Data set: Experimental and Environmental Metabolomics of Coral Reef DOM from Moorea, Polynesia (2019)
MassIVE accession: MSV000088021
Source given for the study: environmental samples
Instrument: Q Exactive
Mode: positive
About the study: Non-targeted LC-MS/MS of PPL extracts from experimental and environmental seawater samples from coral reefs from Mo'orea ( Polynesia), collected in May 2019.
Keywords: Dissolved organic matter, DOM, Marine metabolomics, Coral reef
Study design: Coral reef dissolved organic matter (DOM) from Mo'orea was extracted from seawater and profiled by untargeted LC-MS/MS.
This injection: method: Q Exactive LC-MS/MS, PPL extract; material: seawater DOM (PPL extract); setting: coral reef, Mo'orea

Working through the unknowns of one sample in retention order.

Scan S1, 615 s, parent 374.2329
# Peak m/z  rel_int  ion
81.070  30
88.076  50  C4H10NO+
95.086  49  C7H11+
109.101  65  C8H13+
121.065  37
122.081  37
127.112  46  C8H15O+
154.123  139  C9H16NO+
156.138  34
164.107  1000  C10H14NO+
172.133  161  C9H18NO2+
190.087  68  C11H12NO2+ (loss of C11H20O2)
326.342  178
346.238  147  C21H32NO3+ (loss of CO)
Call: Tentative composition C22H32NO4+. Another ion of the same compound would help confirm this.

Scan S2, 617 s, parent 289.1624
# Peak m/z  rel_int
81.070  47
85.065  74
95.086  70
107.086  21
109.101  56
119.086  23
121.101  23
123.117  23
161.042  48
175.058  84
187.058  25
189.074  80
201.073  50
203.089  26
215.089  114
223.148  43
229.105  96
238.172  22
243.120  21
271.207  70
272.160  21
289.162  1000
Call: Losses from the precursor: C2H6O to 243.120. Low-mass fragments fit 123.117 C9H15+, 119.086 C9H11+, 109.101 C8H13+, 107.086 C8H11+, 95.086 C7H11+, 85.065 C5H9O+, 81.070 C6H9+. Tentative formulas, best first: C18H25OS+ (94% of fragment height); C12H26NaO6+ (86% of fragment height). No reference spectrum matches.

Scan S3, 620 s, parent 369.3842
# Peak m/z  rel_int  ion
324.326  1000  C21H42NO+ (loss of C2H7N)
369.384  599  precursor
Call: [M+H]+ of C23H48N2O; probably Stearamidopropyl dimethylamine, CCCCCCCCCCCCCCCCCC(=O)NCCCN(C)C or a near isomer. Class: Fatty Acyls.
Possible structures for C23H48N2O [M+H]+ (probability): 0.81 Stearamidopropyl dimethylamine, CCCCCCCCCCCCCCCCCC(=O)NCCCN(C)C; 0.19 something else

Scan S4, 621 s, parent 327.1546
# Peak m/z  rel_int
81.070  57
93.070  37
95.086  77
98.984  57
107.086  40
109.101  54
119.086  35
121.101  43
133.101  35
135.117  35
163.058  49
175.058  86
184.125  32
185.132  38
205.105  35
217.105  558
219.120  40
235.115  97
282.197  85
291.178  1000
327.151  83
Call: Losses from the precursor: HCl to 291.178. Low-mass fragments fit 109.101 C8H13+, 95.086 C7H11+, 81.070 C6H9+. No confident formula. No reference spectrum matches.

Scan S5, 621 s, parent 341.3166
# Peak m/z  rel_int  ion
81.070  289  C6H9+
83.086  101  C6H11+
93.070  128  C7H9+
95.086  264  C7H11+
107.086  134  C8H11+
109.101  179  C8H13+
121.101  231
123.117  148  C9H15+
135.117  183  C10H15+
137.133  70  C10H17+
141.128  235  C9H17O+
149.133  86  C11H17+ (loss of C9H24N2O2)
153.128  251  C10H17O+ (loss of C10H24N2O)
163.148  61  C12H19+ (loss of C8H22N2O2)
183.138  110  C11H19O2+ (loss of C9H22N2)
233.227  103  C17H29+ (loss of C3H12N2O2)
243.211  146
251.237  82  C17H31O+ (loss of C3H10N2O)
261.222  274
278.248  96  C18H32NO+ (loss of C2H9NO)
279.232  1000
296.259  997  C18H34NO2+ (loss of C2H7N)
Call: Tentative composition C20H41N2O2+. Another ion of the same compound would help confirm this.

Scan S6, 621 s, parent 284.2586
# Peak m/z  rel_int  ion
81.070  366  C6H9+
83.086  172  C6H11+
93.070  131  C7H9+ (loss of C10H25NO2)
95.086  355  C7H11+ (loss of C10H23NO2)
96.089  143
97.065  114  C6H9O+ (loss of C11H25NO)
97.101  131  C7H13+ (loss of C10H21NO2)
107.086  111  C8H11+ (loss of C9H23NO2)
109.101  246  C8H13+ (loss of C9H21NO2)
121.101  198
122.105  174
123.117  168  C9H15+ (loss of C8H19NO2)
133.101  115  C10H13+ (loss of C7H21NO2)
135.117  137  C10H15+ (loss of C7H19NO2)
136.120  116
141.127  194  C9H17O+ (loss of C8H17NO)
148.120  125
230.199  164
231.211  148  C17H27+ (loss of 2 H2O + NH3)
248.209  197
249.222  135  C17H29O+ (loss of H2O + NH3)
266.220  1000
Call: Tentative composition C17H34NO2+.

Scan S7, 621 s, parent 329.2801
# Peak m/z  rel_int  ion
81.070  33
95.086  40
100.076  105  C5H10NO+
114.091  207  C6H12NO+
130.159  724  C8H20N+ (loss of C10H17NO3)
156.139  1000  C9H18NO+ (loss of C9H19NO2)
287.234  43  C15H31N2O3+ (loss of C3H6)
291.178  43
294.251  31
329.281  201  precursor
Call: Tentative composition C18H37N2O3+. Another ion of the same compound would help confirm this.

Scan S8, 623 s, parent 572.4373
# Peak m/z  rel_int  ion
85.101  197  C6H13+
87.044  63  C4H7O2+
89.060  1000  C4H9O2+
117.091  52  C6H13O2+
133.086  635  C6H13O3+
177.112  187  C8H17O4+
221.138  42  C10H21O5+
229.216  36
273.242  36
415.254  76  C18H39O10+ (loss of C10H23N)
555.411  60  C28H59O10+ (loss of NH3)
Call: Tentatively CCCCCCCCCCOCCOCCOCCOCCOCCOCCOCCOCCOCCO or a related isomer (C28H58O10, [M+NH4]+). Class: Organooxygen compounds.
Possible structures for C28H58O10 [M+NH4]+ (probability): 0.52 CCCCCCCCCCOCCOCCOCCOCCOCCOCCOCCOCCOCCO; 0.04 CC(C)CCCCCCCOCCOCCOCCOCCOCCOCCOCCOCCOCCO; 0.44 something else

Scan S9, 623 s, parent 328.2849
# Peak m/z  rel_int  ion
81.070  262  C6H9+
93.070  228  C7H9+
95.086  344  C7H11+
104.071  511
107.086  179  C8H11+
109.101  221  C8H13+
111.081  145  C7H11O+
121.101  157
123.081  198
125.096  152  C8H13O+
133.102  215  C10H13+ (loss of C9H25NO3)
135.081  169  C9H11O+ (loss of C10H27NO2)
135.117  146  C10H15+ (loss of C9H23NO3)
151.112  214  C10H15O+ (loss of C9H23NO2)
156.139  735  C9H18NO+ (loss of C10H20O2)
165.091  302  C10H13O2+ (loss of C9H25NO)
167.107  221  C10H15O2+ (loss of C9H23NO)
261.185  154
279.196  248
283.210  1000
286.217  496
293.248  654  C19H33O2+ (loss of H2O + NH3)
Call: Tentative composition C19H38NO3+.

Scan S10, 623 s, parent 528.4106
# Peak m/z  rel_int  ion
85.101  186  C6H13+
87.044  51  C4H7O2+
89.060  1000  C4H9O2+
117.091  46  C6H13O2+
133.086  638  C6H13O3+
177.112  186  C8H17O4+
221.138  36
229.216  37
283.175  31
371.228  125  C16H35O9+ (loss of C10H23N)
511.384  85  C26H55O9+ (loss of NH3)
Call: Tentatively CCCCCCCCCCOCCOCCOCCOCCOCCOCCOCCOCCO or a related isomer (C26H54O9, [M+NH4]+). Class: Organooxygen compounds.
Possible structures for C26H54O9 [M+NH4]+ (probability): 0.70 CCCCCCCCCCOCCOCCOCCOCCOCCOCCOCCOCCO; 0.30 something else

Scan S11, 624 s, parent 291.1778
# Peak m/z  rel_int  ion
83.086  38  C6H11+
97.101  26  C7H13+ (loss of C11H14OS)
121.101  22
149.042  30  C9H9S+ (loss of C9H18O)
151.058  16  C9H11S+ (loss of C9H16O)
161.042  62  C10H9S+ (loss of C8H18O)
163.058  58  C10H11S+ (loss of C8H16O)
171.117  21  C13H15+ (loss of C5H12OS)
175.058  84  C11H11S+ (loss of C7H16O)
177.073  46  C11H13S+ (loss of C7H14O)
189.073  120  C12H13S+ (loss of C6H14O)
191.089  34  C12H15S+ (loss of C6H12O)
203.089  184  C13H15S+ (loss of C5H12O)
205.105  43  C13H17S+ (loss of C5H10O)
217.105  135  C14H17S+ (loss of C4H10O)
219.120  18  C14H19S+ (loss of C4H8O)
231.120  62  C15H19S+ (loss of C3H8O)
240.188  19  C18H24+•
241.196  16  C18H25+ (loss of H2OS)
245.136  17  C16H21S+ (loss of C2H6O)
274.175  19  C18H26S+•
291.178  1000  precursor
Call: Tentative composition C18H27OS+.

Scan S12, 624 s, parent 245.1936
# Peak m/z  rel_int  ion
77.006  76  C2H5OS+ (loss of C12H24)
81.070  48  C6H9+ (loss of C8H20OS)
83.086  128  C6H11+ (loss of C8H18OS)
85.101  21  C6H13+ (loss of C8H16OS)
87.026  52  C4H7S+ (loss of C10H22O)
91.021  58  C3H7OS+ (loss of C11H22)
95.086  52  C7H11+ (loss of C7H18OS)
97.101  107  C7H13+ (loss of C7H16OS)
101.042  19  C5H9S+ (loss of C9H20O)
105.037  16  C4H9OS+ (loss of C10H20)
109.101  34  C8H13+ (loss of C6H16OS)
111.117  34  C8H15+ (loss of C6H14OS)
115.058  25  C6H11S+ (loss of C8H18O)
123.117  14  C9H15+ (loss of C5H14OS)
157.103  22
161.099  13  C8H17OS+ (loss of C6H12)
175.115  26  C9H19OS+ (loss of C5H10)
185.133  12
203.107  11
203.144  10
227.182  13  C14H27S+ (loss of H2O)
245.194  1000  precursor
Call: C14H29OS+; most likely C14H28OS as [M+H]+. No structure assigned.

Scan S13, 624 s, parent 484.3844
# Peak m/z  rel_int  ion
85.101  209  C6H13+
87.044  35
89.060  1000  C4H9O2+
117.091  38
133.086  612  C6H13O3+
177.112  169  C8H17O4+
229.216  52  C14H29O2+
273.242  39
327.201  158  C14H31O8+ (loss of C10H23N)
467.358  121  C24H51O8+ (loss of NH3)
Call: Tentatively CCCCCCCCCCOCCOCCOCCOCCOCCOCCOCCO or a related isomer (C24H50O8, [M+NH4]+). Class: Organooxygen compounds.
Possible structures for C24H50O8 [M+NH4]+ (probability): 0.66 CCCCCCCCCCOCCOCCOCCOCCOCCOCCOCCO; 0.34 something else

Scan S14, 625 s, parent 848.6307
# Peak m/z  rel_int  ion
87.044  46  C4H7O2+
97.065  51  C6H9O+
99.081  84  C6H11O+
101.096  64  C6H13O+
115.075  258  C6H11O2+
117.091  1000  C6H13O2+
157.123  41  C9H17O2+
175.133  415  C9H19O3+
233.175  161  C12H25O4+
291.217  46  C15H31O5+
Call: [M+NH4]+ of C42H86O15, probably CC(O)COC(C)COC(C)COC(C)COC(C)COC(C)COC(C)COC(C)COC(C)COC(C)COC(C)COC(C)COC(C)COC(C)CO. Class: Organooxygen compounds.
Possible structures for C42H86O15 [M+NH4]+ (probability): 0.78 CC(O)COC(C)COC(C)COC(C)COC(C)COC(C)COC(C)COC(C)COC(C)COC(C)COC(C)COC(C)COC(C)COC(C)CO; 0.22 something else

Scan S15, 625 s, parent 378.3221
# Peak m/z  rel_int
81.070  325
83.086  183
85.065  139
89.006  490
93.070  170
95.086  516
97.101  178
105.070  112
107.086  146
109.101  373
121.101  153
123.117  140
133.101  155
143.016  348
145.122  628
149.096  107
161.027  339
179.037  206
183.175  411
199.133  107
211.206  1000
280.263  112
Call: Low-mass fragments fit 149.096 C10H13O+, 145.122 C8H17O2+, 133.101 C10H13+, 123.117 C9H15+, 109.101 C8H13+, 107.086 C8H11+, 105.070 C8H9+, 97.101 C7H13+, 95.086 C7H11+, 93.070 C7H9+, 85.065 C5H9O+, 83.086 C6H11+, 81.070 C6H9+. Tentative formulas, best first: C20H44NO5+ (68% of fragment height). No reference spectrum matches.

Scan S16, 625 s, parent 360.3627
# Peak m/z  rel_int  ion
81.070  22  C6H9+
83.049  10
85.065  9
91.054  279  C7H7+
93.070  15  C7H9+
95.086  20  C7H11+
105.070  10
107.086  12  C8H11+
109.101  14  C8H13+
119.086  20  C9H11+
121.101  28
135.117  10
139.112  22
157.122  34
163.076  15
268.300  170  C18H38N+ (loss of C7H8)
315.176  12
315.234  10
360.363  1000  precursor
Call: [M]+ of C25H46N; probably Cetalkonium, CCCCCCCCCCCCCCCC[N+](C)(C)Cc1ccccc1 or a near isomer. Class: Benzene and substituted derivatives.
Possible structures for C25H46N [M]+ (probability): 0.90 Cetalkonium, CCCCCCCCCCCCCCCC[N+](C)(C)Cc1ccccc1; 0.10 something else

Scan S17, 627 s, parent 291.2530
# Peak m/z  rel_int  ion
85.101  261  C6H13+
89.060  1000
107.070  44  C4H11O3+ (loss of C12H24O)
133.086  196
151.097  307  C6H15O4+ (loss of C10H20)
175.058  40
189.073  44
203.089  44
217.105  60
Call: Tentatively 2-[2-(2-decoxyethoxy)ethoxy]ethanol, CCCCCCCCCCOCCOCCOCCO or a related isomer (C16H34O4, [M+H]+). Class: Organooxygen compounds.
Possible structures for C16H34O4 [M+H]+ (probability): 0.55 2-[2-(2-decoxyethoxy)ethoxy]ethanol, CCCCCCCCCCOCCOCCOCCO; 0.07 2-[2-[2-(8-methylnonoxy)ethoxy]ethoxy]ethanol, CC(C)CCCCCCCOCCOCCOCCO; 0.03 2-[2-[2-(3-methylnonoxy)ethoxy]ethoxy]ethanol, CCCCCCC(C)CCOCCOCCOCCO; 0.03 2-[2-[2-(7-methylnonoxy)ethoxy]ethoxy]ethanol, CCC(C)CCCCCCOCCOCCOCCO; 0.32 something else

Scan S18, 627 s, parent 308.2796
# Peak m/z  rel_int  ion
85.101  252  C6H13+
89.060  1000
107.070  55  C4H11O3+
133.086  307
151.097  700  C6H15O4+ (loss of C10H23N)
291.253  266  C16H35O4+ (loss of NH3)
Call: Tentatively 2-[2-(2-decoxyethoxy)ethoxy]ethanol, CCCCCCCCCCOCCOCCOCCO or a related isomer (C16H34O4, [M+NH4]+). Class: Organooxygen compounds.
Possible structures for C16H34O4 [M+NH4]+ (probability): 0.56 2-[2-(2-decoxyethoxy)ethoxy]ethanol, CCCCCCCCCCOCCOCCOCCO; 0.11 2-[2-[2-(8-methylnonoxy)ethoxy]ethoxy]ethanol, CC(C)CCCCCCCOCCOCCOCCO; 0.33 something else

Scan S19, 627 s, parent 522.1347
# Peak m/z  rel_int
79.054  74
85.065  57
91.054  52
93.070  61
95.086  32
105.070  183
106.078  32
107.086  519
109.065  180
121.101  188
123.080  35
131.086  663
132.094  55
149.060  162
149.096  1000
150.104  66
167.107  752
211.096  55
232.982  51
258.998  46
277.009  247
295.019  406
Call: Low-mass fragments fit 167.107 C10H15O2+, 149.096 C10H13O+, 131.086 C10H11+, 109.065 C7H9O+, 107.086 C8H11+, 105.070 C8H9+, 93.070 C7H9+, 91.054 C7H7+, 85.065 C5H9O+, 79.054 C6H7+. Tentative formulas, best first: C18H30NNaO13P+ (100% of fragment height). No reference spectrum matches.

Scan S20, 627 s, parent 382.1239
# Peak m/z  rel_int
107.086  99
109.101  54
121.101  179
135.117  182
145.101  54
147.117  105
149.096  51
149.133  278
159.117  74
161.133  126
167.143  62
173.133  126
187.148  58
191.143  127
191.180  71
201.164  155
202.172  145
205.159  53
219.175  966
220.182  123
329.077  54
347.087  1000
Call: Losses from the precursor: H2O + NH3 to 347.087. Low-mass fragments fit 173.133 C13H17+, 167.143 C11H19O+, 161.133 C12H17+, 159.117 C12H15+, 149.133 C11H17+, 149.096 C10H13O+, 147.117 C11H15+, 145.101 C11H13+, 135.117 C10H15+, 109.101 C8H13+, 107.086 C8H11+. Tentative formulas, best first: C19H25ClNO3S+ (100% of fragment height). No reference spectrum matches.

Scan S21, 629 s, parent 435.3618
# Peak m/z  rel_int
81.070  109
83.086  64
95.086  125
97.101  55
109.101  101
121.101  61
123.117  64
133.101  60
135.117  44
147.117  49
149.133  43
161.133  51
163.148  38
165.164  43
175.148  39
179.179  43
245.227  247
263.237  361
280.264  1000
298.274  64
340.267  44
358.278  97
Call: Low-mass fragments fit 161.133 C12H17+, 133.101 C10H13+, 123.117 C9H15+, 109.101 C8H13+, 97.101 C7H13+, 95.086 C7H11+, 83.086 C6H11+, 81.070 C6H9+. No confident formula. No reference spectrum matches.

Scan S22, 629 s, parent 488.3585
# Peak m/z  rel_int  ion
87.044  74  C4H7O2+
89.060  1000
93.070  78  C7H9+
107.086  34
121.065  597  C8H9O+
133.086  751
135.081  34
147.081  155  C10H11O+
149.096  62  C10H13O+
165.091  530  C10H13O2+
167.107  50  C10H15O2+
177.112  211
191.107  39
209.117  187  C12H17O3+
233.190  306  C16H25O+ from *CCOc1ccc(C(C)(C)CC(C)(C)C)cc1
271.153  61  C14H23O5+
277.216  467
315.181  47  C16H27O6+ (loss of C10H23NO)
321.243  71
359.207  797  C18H31O7+ from *c1ccc(OCCOCCOCCOCCOCCOCCO)cc1
471.332  460  C26H47O7+ (loss of NH3)
488.357  42  precursor
Call: [M+NH4]+ of C26H46O7, probably CC(C)(C)CC(C)(C)c1ccc(OCCOCCOCCOCCOCCOCCO)cc1. Class: Benzene and substituted derivatives.
Possible structures for C26H46O7 [M+NH4]+ (probability): 0.78 CC(C)(C)CC(C)(C)c1ccc(OCCOCCOCCOCCOCCOCCO)cc1; 0.22 something else
